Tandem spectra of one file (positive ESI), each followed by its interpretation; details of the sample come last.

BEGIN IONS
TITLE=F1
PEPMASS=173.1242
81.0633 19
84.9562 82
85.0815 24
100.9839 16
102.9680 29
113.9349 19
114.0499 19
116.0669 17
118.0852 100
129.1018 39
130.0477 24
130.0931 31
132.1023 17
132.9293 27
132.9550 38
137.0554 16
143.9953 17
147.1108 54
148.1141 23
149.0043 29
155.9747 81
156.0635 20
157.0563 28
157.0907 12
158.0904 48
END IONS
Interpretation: Precursor loses C3H9N to 114.0499. No formula scored well. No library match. Observed at 37 s.

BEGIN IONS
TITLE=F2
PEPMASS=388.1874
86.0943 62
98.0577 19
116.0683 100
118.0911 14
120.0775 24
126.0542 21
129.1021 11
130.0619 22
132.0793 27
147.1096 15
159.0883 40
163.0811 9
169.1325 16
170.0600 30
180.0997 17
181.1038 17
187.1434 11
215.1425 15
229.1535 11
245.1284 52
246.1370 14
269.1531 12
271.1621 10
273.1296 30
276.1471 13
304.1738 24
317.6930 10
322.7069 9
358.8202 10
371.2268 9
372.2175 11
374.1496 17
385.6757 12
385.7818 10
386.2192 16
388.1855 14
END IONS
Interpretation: Composition C20H26N3O5+; not identified further. This scan alone may not settle the call. Observed at 196 s.

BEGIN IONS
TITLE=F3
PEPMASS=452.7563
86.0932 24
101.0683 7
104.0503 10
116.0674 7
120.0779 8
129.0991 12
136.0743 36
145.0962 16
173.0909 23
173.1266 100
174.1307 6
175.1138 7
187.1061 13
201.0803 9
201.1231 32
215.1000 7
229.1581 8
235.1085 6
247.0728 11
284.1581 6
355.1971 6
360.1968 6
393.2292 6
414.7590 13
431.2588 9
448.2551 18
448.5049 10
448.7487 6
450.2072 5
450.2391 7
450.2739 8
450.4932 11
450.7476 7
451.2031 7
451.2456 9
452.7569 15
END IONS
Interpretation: Low-mass fragments fit 173.0909 C7H13N2O3+, 145.0962 C6H13N2O2+. No formula scored well. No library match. Observed at 202 s.

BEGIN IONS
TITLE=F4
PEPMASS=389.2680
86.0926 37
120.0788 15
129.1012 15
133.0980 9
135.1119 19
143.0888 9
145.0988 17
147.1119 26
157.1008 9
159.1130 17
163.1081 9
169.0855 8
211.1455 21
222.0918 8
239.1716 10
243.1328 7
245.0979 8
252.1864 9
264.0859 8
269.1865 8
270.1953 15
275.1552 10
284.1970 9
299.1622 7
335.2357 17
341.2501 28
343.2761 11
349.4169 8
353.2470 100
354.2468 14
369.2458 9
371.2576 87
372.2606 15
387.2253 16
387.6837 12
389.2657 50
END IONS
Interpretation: Precursor loses H2O to 371.2576, 2 H2O to 353.2470, 3 H2O to 335.2357. Low-mass fragments fit 157.1008 C12H13+, 147.1119 C6H15N2O2+, 135.1119 C5H15N2O2+. No formula scored well. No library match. Observed at 225 s.

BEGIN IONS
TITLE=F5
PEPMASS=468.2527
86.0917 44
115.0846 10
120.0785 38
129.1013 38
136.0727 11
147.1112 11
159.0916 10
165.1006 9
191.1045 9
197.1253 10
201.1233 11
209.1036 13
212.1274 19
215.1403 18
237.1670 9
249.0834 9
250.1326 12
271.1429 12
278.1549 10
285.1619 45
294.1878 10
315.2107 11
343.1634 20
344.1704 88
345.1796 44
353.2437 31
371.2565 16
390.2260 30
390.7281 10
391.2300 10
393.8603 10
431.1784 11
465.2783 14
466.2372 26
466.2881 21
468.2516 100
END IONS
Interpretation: Best ion formula, uncertain: C31H34NO3+. May be an in-source fragment. Some main peaks are unassigned, so the spectrum may be mixed. Observed at 225 s.

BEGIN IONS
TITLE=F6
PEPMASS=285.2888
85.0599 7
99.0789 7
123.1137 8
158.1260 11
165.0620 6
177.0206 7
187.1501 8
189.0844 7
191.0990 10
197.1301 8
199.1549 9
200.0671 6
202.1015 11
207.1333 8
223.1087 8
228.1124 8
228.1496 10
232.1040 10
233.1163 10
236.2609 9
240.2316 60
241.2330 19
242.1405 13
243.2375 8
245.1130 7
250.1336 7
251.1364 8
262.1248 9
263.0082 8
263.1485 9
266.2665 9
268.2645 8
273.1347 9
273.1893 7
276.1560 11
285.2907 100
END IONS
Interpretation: Best ion formula, uncertain: C17H37N2O+. Observed at 345 s.

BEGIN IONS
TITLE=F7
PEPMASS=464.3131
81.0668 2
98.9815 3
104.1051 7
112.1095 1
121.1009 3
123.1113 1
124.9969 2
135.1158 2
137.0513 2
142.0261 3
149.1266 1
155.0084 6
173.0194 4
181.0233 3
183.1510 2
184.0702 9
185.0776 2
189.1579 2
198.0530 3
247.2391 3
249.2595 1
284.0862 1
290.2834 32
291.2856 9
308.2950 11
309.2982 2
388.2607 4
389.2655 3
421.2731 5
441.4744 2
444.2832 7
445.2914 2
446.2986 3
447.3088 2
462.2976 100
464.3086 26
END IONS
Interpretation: Composition C23H47NO6P+; not identified further. Observed at 446 s.

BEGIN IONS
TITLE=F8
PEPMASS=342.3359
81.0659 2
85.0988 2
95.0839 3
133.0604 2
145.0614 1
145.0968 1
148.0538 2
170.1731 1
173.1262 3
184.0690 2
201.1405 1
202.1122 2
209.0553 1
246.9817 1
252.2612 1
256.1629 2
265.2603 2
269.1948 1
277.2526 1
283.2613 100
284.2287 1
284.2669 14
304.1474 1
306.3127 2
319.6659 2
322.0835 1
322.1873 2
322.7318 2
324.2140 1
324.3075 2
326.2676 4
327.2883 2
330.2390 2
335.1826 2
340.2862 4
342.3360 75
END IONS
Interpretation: Composition C21H44NO2+; not identified further. This scan alone may not settle the call. Estimated probability 0.95. Observed at 507 s.
Annotated peaks: m/z 283.2613 C18H35O2+; m/z 342.3360 precursor

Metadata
Sample origin: Mus musculus
MS platform: maXis
Preparation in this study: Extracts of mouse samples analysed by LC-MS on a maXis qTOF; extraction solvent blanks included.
Model: MUP-uPA
Genotype: Iga knockout
Data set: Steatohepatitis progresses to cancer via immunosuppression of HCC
Tags: HCC, NAFLD, NASH
Accession: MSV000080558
